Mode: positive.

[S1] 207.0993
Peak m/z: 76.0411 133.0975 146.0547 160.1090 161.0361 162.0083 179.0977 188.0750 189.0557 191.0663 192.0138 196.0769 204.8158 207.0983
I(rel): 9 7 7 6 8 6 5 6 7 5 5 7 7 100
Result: Best ion formula, uncertain: C10H16NaO3+. Another ion of the same compound would help confirm this. tR 4.0 min.

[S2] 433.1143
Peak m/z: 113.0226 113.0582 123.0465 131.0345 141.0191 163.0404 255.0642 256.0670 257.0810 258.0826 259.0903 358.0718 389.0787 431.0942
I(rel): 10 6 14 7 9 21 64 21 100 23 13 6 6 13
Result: Precursor loses C6H8O6 to 257.0810. Main product ions: 257.0810 C15H13O4+, 255.0642 C15H11O4+, 163.0404 C9H7O3+. Best ion formula, uncertain: C21H21O10+. Confidence 0.81. tR 4.1 min.

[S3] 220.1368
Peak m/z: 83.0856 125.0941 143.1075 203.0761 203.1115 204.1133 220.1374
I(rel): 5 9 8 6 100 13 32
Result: Precursor loses NH3 to 203.1115. Best ion formula, uncertain: C10H22NO2S+. Another ion of the same compound would help confirm this. Confidence 0.68. tR 4.4 min.

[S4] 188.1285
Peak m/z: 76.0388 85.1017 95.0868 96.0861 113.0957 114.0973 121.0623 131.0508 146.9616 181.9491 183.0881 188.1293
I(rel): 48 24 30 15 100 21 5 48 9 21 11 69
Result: Precursor loses C2H5NO2 to 113.0957. Ion C9H18NO3+, likely [M+H]+ of C9H17NO3; structure open. A better scan would help confirm this. Confidence 0.82. tR 4.2 min.
Chance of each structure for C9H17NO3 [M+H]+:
- 4-oxo-4-(pentylamino)butanoic acid, CCCCCNC(=O)CCC(=O)O (0.34)
- none of these (0.66)

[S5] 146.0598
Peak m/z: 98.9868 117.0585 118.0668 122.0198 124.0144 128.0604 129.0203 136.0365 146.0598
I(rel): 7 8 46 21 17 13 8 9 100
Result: Composition C9H8NO+; not identified further. A better scan would help confirm this. tR 4.0 min.

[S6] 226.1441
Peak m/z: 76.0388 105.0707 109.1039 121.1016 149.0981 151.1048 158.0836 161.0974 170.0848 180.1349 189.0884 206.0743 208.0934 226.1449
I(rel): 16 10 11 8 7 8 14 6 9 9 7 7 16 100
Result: Peaks explained: 161.0974 C11H13O+, 121.1016 C9H13+, 105.0707 C8H9+, 76.0388 C2H6NO2+. Composition C12H20NO3+; not identified further. tR 3.9 min.

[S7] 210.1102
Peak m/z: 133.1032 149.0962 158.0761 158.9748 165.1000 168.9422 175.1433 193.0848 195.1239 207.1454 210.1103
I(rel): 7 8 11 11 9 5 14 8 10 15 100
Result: Precursor loses NH3 to 193.0848. Composition C9H17NNaO3+; not identified further. Another ion of the same compound would help confirm this. tR 4.4 min.

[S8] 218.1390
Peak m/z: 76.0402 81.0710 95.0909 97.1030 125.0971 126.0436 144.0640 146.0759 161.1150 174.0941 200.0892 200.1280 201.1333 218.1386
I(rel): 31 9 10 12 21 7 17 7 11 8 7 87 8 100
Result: Precursor loses H2O to 200.1280. Composition C10H20NO4+; not identified further. A better scan would help confirm this. Confidence 0.97. tR 4.2 min.

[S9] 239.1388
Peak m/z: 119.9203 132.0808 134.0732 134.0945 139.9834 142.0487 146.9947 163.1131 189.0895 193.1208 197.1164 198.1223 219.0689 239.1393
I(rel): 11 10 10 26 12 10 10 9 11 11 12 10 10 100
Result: Best ion formula, uncertain: C12H19N2O3+. A better scan would help confirm this. tR 4.3 min.

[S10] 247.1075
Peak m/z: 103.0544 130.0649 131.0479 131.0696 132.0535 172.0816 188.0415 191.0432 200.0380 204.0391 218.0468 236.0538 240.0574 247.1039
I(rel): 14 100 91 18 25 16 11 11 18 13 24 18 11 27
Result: Fragment formulas: 130.0649 C9H8N+, 103.0544 C8H7+. Ion C13H15N2O3+, likely [M+H]+ of C13H14N2O3; structure open. tR 4.2 min.

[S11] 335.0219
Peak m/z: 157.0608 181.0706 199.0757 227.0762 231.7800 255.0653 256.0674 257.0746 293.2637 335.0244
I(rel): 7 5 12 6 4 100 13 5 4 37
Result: Precursor loses SO3 to 255.0653. Ion C15H11O7S+, likely [M+H]+ of C15H10O7S; structure open. A better scan would help confirm this. Confidence 0.91. tR 4.3 min.
Chance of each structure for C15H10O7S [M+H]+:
- Daidzein 4'-sulfate, O=c1c(-c2ccc(OS(=O)(=O)O)cc2)coc2cc(O)ccc12 (0.17)
- [3-(4-hydroxyphenyl)-4-oxochromen-7-yl] hydrogen sulfate, O=c1c(-c2ccc(O)cc2)coc2cc(OS(=O)(=O)O)ccc12 (0.06)
- none of these (0.77)

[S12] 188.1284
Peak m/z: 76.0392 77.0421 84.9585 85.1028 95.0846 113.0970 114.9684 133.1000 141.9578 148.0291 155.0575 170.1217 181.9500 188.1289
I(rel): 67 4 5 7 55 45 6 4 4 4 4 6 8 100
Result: Precursor loses C2H5NO2 to 113.0970. Best ion formula, uncertain: C9H18NO3+. The call may need more than this one scan. Confidence 0.64. tR 4.4 min.

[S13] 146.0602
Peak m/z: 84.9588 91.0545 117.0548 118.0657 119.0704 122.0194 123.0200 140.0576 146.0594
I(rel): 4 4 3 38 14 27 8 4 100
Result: Precursor loses CO to 118.0657. Fragments: 118.0657 C8H8N+, 91.0545 C7H7+. Composition C9H8NO+; not identified further. tR 4.1 min.

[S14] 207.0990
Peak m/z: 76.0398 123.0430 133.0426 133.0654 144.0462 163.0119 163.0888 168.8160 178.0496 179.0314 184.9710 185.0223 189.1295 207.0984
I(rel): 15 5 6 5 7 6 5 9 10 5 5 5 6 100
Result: Best ion formula, uncertain: C10H16NaO3+. Another ion of the same compound would help confirm this. tR 4.0 min.

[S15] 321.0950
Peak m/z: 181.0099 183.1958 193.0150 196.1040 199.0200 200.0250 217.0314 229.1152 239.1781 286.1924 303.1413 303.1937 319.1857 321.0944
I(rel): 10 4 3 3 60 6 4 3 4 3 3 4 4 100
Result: Main product ions: 217.0314 C6H10NaO7+, 193.0150 C9H5O5+, 181.0099 C6H6NaO5+. Best ion formula, uncertain: C14H18NaO7+. tR 4.3 min.

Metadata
Acquired on: maXis
Sample: run type: pooled QC
Data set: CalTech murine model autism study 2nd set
